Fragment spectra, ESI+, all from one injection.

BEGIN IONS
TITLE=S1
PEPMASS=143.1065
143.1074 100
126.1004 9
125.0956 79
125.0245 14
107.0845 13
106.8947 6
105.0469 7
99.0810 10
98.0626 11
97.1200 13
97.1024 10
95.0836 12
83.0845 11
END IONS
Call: Ion C8H15O2+, likely [M+H]+ of C8H14O2; structure open. Estimated probability 0.84. Retention 208 s.
Fragment ions: 143.1074: C8H15O2+ precursor; 125.0956: C8H13O+; 107.0845: C8H11+; 99.0810: C6H11O+; 83.0845: C6H11+
Chance of each structure for C8H14O2 [M+H]+: CCCC1CCCC(=O)O1 (39%); gamma-Octanolactone, CCCCC1CCC(=O)O1 (11%); 4-butyl-2-methylidene-1,3-dioxolane, C=C1OCC(CCCC)O1 (10%); other (40%)

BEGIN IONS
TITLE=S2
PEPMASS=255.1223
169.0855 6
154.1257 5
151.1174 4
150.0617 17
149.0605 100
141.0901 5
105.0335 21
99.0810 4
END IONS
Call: Tentatively 2-[2-(2-hydroxyethoxy)ethoxy]ethyl benzoate, O=C(OCCOCCOCCO)c1ccccc1 (C13H18O5, [M+H]+). Class: Benzene and substituted derivatives. Estimated probability 0.55. Retention 209 s.
Fragment ions: 169.0855: C9H13O3+; 149.0605: C9H9O2+; 141.0901: C8H13O2+; 105.0335: C7H5O+; 99.0810: C6H11O+
Chance of each structure for C13H18O5 [M+H]+: 2-[2-(2-hydroxyethoxy)ethoxy]ethyl benzoate, O=C(OCCOCCOCCO)c1ccccc1 (55%); other (45%)

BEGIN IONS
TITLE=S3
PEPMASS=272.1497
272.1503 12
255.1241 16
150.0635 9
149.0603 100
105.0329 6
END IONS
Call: Likely 2-[2-(2-hydroxyethoxy)ethoxy]ethyl benzoate, O=C(OCCOCCOCCO)c1ccccc1 (C13H18O5, [M+NH4]+). Class: Benzene and substituted derivatives. Estimated probability 0.72. Retention 210 s.
Fragment ions: 272.1503: C13H22NO5+ precursor; 255.1241: C13H19O5+; 149.0603: C9H9O2+; 105.0329: C7H5O+ benzoyl
Chance of each structure for C13H18O5 [M+NH4]+: 2-[2-(2-hydroxyethoxy)ethoxy]ethyl benzoate, O=C(OCCOCCOCCO)c1ccccc1 (72%); other (28%)

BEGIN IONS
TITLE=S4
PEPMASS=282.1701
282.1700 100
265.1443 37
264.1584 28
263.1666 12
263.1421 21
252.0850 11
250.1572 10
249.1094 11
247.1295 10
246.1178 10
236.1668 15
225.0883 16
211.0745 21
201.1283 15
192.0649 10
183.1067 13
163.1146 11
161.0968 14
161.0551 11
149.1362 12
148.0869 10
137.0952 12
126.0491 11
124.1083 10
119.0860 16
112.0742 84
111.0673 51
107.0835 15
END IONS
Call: Ion C15H24NO4+, likely [M+H]+ of C15H23NO4; structure open. Retention 210 s.

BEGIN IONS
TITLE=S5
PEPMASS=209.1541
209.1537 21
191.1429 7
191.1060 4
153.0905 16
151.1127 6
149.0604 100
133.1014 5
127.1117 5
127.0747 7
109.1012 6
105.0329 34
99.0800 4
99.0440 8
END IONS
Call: Ion formula C13H21O2+; adduct and structure open. Possibly formed in the source. Much of the strong signal is not assigned to this ion. Retention 212 s.

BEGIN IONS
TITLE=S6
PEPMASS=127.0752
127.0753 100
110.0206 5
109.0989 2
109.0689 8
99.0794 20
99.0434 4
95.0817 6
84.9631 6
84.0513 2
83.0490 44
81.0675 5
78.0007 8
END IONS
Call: Ion formula C7H11O2+; adduct and structure open. This scan alone may not settle the call. Estimated probability 0.97. Retention 212 s.
Fragment ions: 127.0753: C7H11O2+ precursor; 99.0794: C6H11O+; 99.0434: C5H7O2+; 83.0490: C5H7O+

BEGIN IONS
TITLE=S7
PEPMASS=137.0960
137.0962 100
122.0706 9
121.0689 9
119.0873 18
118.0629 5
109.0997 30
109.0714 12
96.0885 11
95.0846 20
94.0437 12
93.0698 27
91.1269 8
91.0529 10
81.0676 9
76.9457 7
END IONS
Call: Tentative composition C9H13O+. This scan alone may not settle the call. Retention 218 s.

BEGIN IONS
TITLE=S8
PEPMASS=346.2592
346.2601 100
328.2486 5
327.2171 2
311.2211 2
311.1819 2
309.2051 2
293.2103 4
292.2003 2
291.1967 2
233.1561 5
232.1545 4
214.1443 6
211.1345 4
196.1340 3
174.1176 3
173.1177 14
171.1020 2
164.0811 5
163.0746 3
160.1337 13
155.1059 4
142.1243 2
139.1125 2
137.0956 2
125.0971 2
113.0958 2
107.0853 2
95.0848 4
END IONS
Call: Tentative composition C18H36NO5+. Estimated probability 0.81. Retention 219 s.
Fragment ions: 346.2601: C18H36NO5+ precursor; 328.2486: C18H34NO4+; 311.2211: C18H31O4+; 293.2103: C18H29O3+; 232.1545: C11H22NO4+; 214.1443: C11H20NO3+; 173.1177: C9H17O3+; 171.1020: C9H15O3+; 163.0746: C10H11O2+; 160.1337: C8H18NO2+; 155.1059: C9H15O2+; 139.1125: C9H15O+; 137.0956: C9H13O+; 125.0971: C8H13O+; 113.0958: C7H13O+; 107.0853: C8H11+; 95.0848: C7H11+

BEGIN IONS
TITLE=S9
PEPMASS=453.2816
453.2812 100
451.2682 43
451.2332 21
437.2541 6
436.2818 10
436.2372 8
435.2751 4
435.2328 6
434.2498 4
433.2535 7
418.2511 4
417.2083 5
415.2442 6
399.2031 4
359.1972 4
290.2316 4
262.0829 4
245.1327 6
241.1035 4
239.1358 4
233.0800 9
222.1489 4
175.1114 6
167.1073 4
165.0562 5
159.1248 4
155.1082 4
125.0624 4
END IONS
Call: No confident formula. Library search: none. Retention 220 s.

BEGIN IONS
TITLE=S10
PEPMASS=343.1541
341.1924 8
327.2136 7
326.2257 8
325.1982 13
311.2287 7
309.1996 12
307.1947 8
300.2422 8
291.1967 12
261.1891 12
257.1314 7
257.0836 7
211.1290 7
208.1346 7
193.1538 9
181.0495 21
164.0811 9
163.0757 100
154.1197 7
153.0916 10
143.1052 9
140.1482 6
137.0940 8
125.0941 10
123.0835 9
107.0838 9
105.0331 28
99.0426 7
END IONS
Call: [M+H]+ of C20H22O5; a weak lead is Di(propylene glycol) dibenzoate, CC(COCC(C)OC(=O)c1ccccc1)OC(=O)c1ccccc1 or something close to it. Estimated probability 0.67. Retention 221 s.
Fragment ions: 181.0495: C9H9O4+; 163.0757: C10H11O2+; 153.0916: C9H13O2+; 105.0331: C7H5O+
Chance of each structure for C20H22O5 [M+H]+: Di(propylene glycol) dibenzoate, CC(COCC(C)OC(=O)c1ccccc1)OC(=O)c1ccccc1 (43%); 2-(2-benzoyloxypropoxy)propyl benzoate, CC(COC(=O)c1ccccc1)OCC(C)OC(=O)c1ccccc1 (7%); 3-(3-benzoyloxypropoxy)propyl benzoate, O=C(OCCCOCCCOC(=O)c1ccccc1)c1ccccc1 (7%); other (43%)

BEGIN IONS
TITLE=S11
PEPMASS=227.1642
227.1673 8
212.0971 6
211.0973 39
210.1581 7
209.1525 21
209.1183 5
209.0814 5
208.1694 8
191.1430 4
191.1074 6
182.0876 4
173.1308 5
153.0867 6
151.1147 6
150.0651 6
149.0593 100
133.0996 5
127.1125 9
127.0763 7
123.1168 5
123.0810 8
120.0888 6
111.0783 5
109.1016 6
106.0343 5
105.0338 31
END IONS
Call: Ion formula C13H23O3+; adduct and structure open. This scan alone may not settle the call. Much of the strong signal is not assigned to this ion. Retention 221 s.

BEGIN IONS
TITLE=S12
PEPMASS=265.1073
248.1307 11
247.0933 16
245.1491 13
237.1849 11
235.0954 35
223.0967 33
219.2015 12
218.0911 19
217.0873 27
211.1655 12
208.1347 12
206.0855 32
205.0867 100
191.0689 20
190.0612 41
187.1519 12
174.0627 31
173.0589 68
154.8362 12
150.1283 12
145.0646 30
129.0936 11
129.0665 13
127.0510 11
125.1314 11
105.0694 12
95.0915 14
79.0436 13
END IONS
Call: Ion formula C14H17O5+; adduct and structure open. Retention 222 s.

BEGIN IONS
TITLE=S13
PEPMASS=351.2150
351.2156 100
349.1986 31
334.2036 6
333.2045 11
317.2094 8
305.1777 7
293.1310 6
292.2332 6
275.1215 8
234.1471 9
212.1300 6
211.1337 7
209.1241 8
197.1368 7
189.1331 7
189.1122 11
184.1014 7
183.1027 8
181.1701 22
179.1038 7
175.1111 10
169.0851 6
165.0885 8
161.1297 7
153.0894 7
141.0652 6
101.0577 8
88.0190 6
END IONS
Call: Tentative composition C18H32NaO5+. This ion alone may not settle the call. Retention 222 s.

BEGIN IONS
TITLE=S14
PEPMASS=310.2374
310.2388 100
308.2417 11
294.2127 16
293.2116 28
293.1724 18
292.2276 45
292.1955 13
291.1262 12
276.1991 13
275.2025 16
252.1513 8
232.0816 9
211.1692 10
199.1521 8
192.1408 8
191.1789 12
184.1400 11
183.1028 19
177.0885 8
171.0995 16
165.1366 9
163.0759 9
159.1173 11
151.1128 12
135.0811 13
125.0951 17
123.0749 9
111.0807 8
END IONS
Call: Ion formula C18H32NO3+; adduct and structure open. Retention 223 s.

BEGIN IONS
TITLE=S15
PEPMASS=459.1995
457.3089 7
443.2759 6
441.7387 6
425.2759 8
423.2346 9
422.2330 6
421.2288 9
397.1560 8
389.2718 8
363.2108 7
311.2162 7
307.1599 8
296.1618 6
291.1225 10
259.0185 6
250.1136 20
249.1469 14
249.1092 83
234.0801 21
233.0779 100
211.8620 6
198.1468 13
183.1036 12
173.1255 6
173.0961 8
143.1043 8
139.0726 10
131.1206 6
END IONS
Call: Tentative composition C23H32NaO8+. Estimated probability 0.57. Retention 225 s.
Fragment ions: 291.1225: C16H19O5+; 249.1092: C12H18NaO4+; 233.0779: C11H14NaO4+; 173.0961: C12H13O+; 139.0726: C6H12NaO2+

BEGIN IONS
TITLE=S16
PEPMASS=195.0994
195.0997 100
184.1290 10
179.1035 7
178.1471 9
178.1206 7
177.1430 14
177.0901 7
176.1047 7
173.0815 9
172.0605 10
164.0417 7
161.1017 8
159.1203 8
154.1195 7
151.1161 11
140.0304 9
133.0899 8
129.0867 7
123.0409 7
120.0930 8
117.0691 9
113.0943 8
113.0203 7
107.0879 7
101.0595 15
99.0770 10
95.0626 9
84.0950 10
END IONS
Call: Tentative composition C9H16NaO3+. Retention 229 s.

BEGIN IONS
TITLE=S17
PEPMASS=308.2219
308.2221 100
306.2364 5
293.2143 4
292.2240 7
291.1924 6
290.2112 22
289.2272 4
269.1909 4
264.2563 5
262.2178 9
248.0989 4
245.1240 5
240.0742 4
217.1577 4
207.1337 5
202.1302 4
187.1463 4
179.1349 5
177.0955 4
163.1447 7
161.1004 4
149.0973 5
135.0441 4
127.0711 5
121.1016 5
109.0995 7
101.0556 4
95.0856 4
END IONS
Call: Tentative composition C18H30NO3+. Retention 230 s.

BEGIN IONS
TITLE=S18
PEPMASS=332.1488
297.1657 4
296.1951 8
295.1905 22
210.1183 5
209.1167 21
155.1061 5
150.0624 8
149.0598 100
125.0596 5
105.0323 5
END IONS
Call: Tentative composition C18H22NO5+. Estimated probability 0.57. Retention 233 s.
Fragment ions: 209.1167: C12H17O3+; 155.1061: C9H15O2+; 149.0598: C9H9O2+; 125.0596: C7H9O2+

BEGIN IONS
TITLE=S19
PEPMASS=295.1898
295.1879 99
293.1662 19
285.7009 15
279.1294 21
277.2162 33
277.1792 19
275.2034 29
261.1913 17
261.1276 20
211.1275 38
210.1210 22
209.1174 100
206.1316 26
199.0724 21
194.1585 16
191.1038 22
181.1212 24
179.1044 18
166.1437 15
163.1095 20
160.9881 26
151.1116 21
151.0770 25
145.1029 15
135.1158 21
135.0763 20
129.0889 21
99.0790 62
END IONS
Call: Precursor loses H2O to 277.1792. No confident formula. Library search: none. Retention 234 s.

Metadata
Source: Homo sapiens
MS platform: maXis
Study design: Skin and surface swab metabolomics of surfers sampled, covering body sites and the surfboard. The design compares body site and surfboard across volunteers.
Preparation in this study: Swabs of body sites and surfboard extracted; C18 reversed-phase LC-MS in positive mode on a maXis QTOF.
Method: C18 reversed phase, positive mode, maXis
Material: skin swab: Mouth
Dataset: Surferbiome Ireland
